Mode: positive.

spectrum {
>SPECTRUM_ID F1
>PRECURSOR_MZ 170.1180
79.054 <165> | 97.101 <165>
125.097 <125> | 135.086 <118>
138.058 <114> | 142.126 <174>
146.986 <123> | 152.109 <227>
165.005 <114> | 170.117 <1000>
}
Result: The ion is C9H16NO2+. tR 176 s.

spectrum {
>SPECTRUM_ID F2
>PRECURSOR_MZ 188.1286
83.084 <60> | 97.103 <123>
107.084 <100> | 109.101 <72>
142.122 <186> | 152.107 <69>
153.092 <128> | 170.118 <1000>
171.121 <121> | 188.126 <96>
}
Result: C9H18NO3+; most likely C9H17NO3 as [M+H]+. No structure assigned. This scan alone may not settle the call. Confidence 0.92. tR 178 s.
Peak formulas, by exact mass: 188.126: C9H18NO3+ (precursor) | 170.118: C9H16NO2+ (loss of H2O) | 153.092: C9H13O2+ (loss of H2O + NH3) | 152.107: C9H14NO+ (loss of 2 H2O) | 142.122: C8H16NO+ (loss of CH2O2) | 109.101: C8H13+ (loss of CH5NO3)
Chance of each structure for C9H17NO3 [M+H]+: 9-amino-9-oxononanoic acid, NC(=O)CCCCCCCC(=O)O, p=0.28 | 3-(2-amino-2-oxoethyl)-5-methylhexanoic acid, CC(C)CC(CC(N)=O)CC(=O)O, p=0.05 | other, p=0.67

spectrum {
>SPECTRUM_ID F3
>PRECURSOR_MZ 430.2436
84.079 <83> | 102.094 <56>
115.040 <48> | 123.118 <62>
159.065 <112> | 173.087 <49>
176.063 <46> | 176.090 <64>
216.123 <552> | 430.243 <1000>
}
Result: Tentative composition C21H36NO8+. Confidence 0.80. tR 210 s.
Peak formulas, by exact mass: 430.243: C21H36NO8+ (precursor) | 216.123: C10H18NO4+ | 159.065: C7H11O4+ | 115.040: C5H7O3+

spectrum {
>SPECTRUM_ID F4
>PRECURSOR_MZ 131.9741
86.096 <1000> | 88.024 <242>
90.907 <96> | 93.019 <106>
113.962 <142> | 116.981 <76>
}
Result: Probably not a sample metabolite as such: iron adduct ion, FeC2H6NO2+. This scan alone may not settle the call. Confidence 0.93. tR 295 s.

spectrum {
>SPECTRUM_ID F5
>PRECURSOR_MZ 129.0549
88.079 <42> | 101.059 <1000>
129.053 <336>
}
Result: C6H9O3+; most likely C6H8O3 as [M+H]+. No structure assigned. Confidence 0.71. tR 196 s.
Peak formulas, by exact mass: 129.053: C6H9O3+ (precursor) | 101.059: C5H9O2+ (loss of CO)
Chance of each structure for C6H8O3 [M+H]+: Furaneol, CC1=C(O)C(=O)C(C)O1, p=0.04 | 5-hydroxy-3,4-dimethyl-3H-furan-2-one, CC1=C(O)OC(=O)C1C, p=0.04 | 3-ethenyl-1,4-dioxan-2-one, C=CC1OCCOC1=O, p=0.04 | other, p=0.88

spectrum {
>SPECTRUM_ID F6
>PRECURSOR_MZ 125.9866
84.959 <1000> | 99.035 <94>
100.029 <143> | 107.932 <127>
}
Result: Likely inorganic or metal-containing ion. Confidence 0.65. tR 196 s.

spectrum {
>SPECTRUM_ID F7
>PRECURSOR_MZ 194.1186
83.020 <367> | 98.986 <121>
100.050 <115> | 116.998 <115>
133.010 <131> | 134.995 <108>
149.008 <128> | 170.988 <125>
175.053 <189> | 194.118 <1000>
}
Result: The ion is C11H16NO2+. This scan alone may not settle the call. tR 271 s.

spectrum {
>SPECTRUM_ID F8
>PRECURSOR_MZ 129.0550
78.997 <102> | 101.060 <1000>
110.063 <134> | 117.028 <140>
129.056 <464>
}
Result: C6H9O3+; most likely C6H8O3 as [M+H]+. No structure assigned. Confidence 0.83. tR 195 s.
Peak formulas, by exact mass: 101.060: C5H9O2+ (loss of CO)
Chance of each structure for C6H8O3 [M+H]+: Furaneol, CC1=C(O)C(=O)C(C)O1, p=0.18 | 2,5-dioxabicyclo[4.1.0]heptane-7-carbaldehyde, O=CC1C2OCCOC12, p=0.05 | other, p=0.77

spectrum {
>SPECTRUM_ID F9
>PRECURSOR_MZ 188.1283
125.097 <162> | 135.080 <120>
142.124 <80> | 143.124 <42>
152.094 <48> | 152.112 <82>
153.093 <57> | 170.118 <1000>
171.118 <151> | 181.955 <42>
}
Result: C9H18NO3+; most likely C9H17NO3 as [M+H]+. No structure assigned. This scan alone may not settle the call. Confidence 0.71. tR 177 s.
Peak formulas, by exact mass: 170.118: C9H16NO2+ (loss of H2O) | 135.080: C9H11O+ (loss of 2 H2O + NH3) | 125.097: C8H13O+ (loss of CH5NO2)

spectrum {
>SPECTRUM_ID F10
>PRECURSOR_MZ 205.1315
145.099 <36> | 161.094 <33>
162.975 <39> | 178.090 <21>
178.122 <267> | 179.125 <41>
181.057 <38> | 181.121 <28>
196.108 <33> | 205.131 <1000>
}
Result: The ion is C10H18N2NaO+. This scan alone may not settle the call. tR 232 s.

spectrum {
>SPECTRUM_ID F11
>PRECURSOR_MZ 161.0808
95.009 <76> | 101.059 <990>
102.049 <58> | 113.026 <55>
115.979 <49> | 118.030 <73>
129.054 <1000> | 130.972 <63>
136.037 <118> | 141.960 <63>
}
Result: C7H13O4+; most likely C7H12O4 as [M+H]+. No structure assigned. Confidence 0.75. tR 198 s.
Peak formulas, by exact mass: 129.054: C6H9O3+ (loss of CH4O) | 101.059: C5H9O2+ (loss of C2H4O2)

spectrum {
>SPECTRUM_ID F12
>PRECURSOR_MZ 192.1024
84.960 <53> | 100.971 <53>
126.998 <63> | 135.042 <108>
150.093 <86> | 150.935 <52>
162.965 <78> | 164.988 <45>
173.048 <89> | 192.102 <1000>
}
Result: Tentative composition C11H14NO2+. This scan alone may not settle the call. tR 167 s.

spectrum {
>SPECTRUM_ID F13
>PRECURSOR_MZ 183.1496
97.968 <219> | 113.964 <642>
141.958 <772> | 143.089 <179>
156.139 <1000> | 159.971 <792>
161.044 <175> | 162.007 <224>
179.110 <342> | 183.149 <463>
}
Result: The ion is C10H19N2O+. This scan alone may not settle the call. Much of the strong signal is not assigned to this ion. tR 241 s.

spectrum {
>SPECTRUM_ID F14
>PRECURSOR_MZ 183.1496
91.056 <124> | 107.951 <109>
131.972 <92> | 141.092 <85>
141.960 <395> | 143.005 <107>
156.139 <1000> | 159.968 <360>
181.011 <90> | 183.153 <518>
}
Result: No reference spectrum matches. No confident formula. Precursor loses HCN to 156.139. tR 229 s.

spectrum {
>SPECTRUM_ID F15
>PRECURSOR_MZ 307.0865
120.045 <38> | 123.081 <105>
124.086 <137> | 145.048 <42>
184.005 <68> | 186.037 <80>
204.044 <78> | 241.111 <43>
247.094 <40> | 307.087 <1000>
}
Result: C13H15N4O3S+; most likely C13H14N4O3S as [M+H]+. No structure assigned. tR 169 s.

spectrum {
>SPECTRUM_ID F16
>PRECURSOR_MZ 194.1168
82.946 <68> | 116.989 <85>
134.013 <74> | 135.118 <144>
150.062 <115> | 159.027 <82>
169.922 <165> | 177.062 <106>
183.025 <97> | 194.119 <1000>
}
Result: Tentative composition C11H16NO2+. This scan alone may not settle the call. tR 264 s.

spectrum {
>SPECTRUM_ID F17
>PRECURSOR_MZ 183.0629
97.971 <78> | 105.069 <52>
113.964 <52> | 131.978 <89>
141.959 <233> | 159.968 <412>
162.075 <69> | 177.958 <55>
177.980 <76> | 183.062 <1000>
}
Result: The ion is C7H12NaO4+. Another ion of the same compound would help confirm this. tR 193 s.

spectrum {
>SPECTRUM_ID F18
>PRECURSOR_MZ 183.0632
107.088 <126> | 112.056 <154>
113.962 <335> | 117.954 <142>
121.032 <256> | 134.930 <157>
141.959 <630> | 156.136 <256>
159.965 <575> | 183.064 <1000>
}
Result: Likely inorganic or metal-containing ion. This scan alone may not settle the call. Confidence 0.78. tR 192 s.

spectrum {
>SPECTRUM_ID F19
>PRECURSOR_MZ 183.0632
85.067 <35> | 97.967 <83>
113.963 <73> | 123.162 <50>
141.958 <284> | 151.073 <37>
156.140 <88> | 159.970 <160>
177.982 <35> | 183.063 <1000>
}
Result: Likely inorganic or metal-containing ion. This scan alone may not settle the call. Confidence 0.78. tR 194 s.

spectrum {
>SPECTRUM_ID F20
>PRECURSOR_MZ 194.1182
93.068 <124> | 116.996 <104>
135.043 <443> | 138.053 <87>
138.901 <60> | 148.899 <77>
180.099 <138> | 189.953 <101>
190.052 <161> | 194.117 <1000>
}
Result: Tentative composition C11H16NO2+. This scan alone may not settle the call. tR 306 s.

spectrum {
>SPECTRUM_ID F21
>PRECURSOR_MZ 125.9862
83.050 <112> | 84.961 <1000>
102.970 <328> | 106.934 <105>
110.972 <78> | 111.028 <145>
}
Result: Likely inorganic or metal-containing ion. Confidence 0.80. tR 203 s.

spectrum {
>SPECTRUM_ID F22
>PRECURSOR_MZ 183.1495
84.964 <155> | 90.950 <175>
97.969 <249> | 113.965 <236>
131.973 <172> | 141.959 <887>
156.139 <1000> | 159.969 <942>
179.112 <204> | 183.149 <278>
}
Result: The ion is C10H19N2O+. This scan alone may not settle the call. Much of the strong signal is not assigned to this ion. tR 242 s.

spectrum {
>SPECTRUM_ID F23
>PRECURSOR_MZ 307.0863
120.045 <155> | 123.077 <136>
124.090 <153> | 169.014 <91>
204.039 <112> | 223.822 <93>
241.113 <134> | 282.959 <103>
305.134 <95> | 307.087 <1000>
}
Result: The ion is C13H15N4O3S+. This scan alone may not settle the call. tR 171 s.

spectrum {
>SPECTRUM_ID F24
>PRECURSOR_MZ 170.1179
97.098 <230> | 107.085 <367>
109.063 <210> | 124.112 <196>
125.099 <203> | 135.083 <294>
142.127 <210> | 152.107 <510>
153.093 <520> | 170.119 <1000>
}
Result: The ion is C9H16NO2+. tR 177 s.

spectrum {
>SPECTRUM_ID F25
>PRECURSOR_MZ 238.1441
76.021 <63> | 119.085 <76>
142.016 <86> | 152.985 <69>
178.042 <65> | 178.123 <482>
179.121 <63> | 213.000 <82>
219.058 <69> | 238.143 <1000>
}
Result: Tentative composition C13H20NO3+. tR 336 s.

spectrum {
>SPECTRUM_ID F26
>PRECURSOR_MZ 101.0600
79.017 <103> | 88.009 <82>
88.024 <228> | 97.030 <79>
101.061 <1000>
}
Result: Tentative composition C5H9O2+. This scan alone may not settle the call. tR 196 s.

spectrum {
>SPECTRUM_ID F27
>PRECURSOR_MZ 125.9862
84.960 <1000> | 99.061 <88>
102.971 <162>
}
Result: Likely inorganic or metal-containing ion. Confidence 0.65. tR 237 s.

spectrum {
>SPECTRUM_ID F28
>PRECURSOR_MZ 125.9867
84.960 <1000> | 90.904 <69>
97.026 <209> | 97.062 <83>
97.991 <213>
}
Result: Likely inorganic or metal-containing ion. This scan alone may not settle the call. Confidence 0.78. tR 247 s.

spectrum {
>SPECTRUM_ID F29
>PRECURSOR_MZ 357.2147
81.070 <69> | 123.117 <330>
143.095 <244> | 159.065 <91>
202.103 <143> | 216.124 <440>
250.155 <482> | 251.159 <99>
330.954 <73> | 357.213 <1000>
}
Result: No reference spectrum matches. No confident formula. tR 215 s.

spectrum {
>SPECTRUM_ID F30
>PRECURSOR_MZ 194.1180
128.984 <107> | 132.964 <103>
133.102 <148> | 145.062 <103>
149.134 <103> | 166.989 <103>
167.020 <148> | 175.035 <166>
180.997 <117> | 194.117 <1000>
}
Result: Tentative composition C11H16NO2+. tR 222 s.

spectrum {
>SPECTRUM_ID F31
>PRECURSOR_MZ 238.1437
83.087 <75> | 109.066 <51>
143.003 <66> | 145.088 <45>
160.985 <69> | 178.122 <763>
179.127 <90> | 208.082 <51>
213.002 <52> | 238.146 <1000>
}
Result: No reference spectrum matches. Candidate ion formulas, none certain: C13H20NO3+ (27% of fragment height). Precursor loses C2H4O2 to 178.122. tR 333 s.

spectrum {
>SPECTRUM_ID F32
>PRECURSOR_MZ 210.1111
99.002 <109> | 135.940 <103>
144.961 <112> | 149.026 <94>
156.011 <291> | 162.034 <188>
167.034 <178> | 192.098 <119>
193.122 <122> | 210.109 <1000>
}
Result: Tentative composition C9H17NNaO3+. Another ion of the same compound would help confirm this. tR 174 s.

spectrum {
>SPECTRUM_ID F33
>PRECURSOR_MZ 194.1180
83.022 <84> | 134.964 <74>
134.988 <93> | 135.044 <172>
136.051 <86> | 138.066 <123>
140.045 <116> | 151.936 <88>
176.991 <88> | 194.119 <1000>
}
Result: Tentative composition C11H16NO2+. tR 273 s.

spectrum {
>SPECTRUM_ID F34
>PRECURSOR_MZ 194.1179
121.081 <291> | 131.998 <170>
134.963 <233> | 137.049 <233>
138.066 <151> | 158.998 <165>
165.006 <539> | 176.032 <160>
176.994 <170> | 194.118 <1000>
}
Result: Tentative composition C11H16NO2+. Much of the strong signal is not assigned to this ion. tR 266 s.

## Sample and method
Instrument: maXis 4G
Study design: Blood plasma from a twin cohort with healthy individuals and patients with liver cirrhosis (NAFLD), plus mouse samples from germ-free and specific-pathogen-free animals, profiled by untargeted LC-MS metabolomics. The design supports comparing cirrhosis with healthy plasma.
Sample: run type: blank
Data set: Nobel twin study blood plasma
Tags: blood, serum, twins, NAFLD, Cirrhosis
